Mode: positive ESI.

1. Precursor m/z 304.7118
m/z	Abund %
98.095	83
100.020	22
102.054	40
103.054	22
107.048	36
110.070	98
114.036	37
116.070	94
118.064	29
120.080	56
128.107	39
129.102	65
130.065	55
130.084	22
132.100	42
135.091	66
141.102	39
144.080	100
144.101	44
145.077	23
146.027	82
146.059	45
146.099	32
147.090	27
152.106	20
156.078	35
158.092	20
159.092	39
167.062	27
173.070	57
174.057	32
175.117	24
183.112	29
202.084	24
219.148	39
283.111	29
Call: Small ions: 102.054 C4H8NO2+, 98.095 C6H12N+. Formula: undetermined. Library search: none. RT = 4.0 min

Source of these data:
Organism or sample type: Photorhabdus or Xenorhabdus
MS platform: impact
Preparation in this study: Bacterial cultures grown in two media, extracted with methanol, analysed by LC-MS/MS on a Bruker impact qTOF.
Material: bacterial culture extract
Method: Bruker impact qTOF LC-MS/MS
Extract: methanol
Study: PhotoXeno Thai screen
Keywords: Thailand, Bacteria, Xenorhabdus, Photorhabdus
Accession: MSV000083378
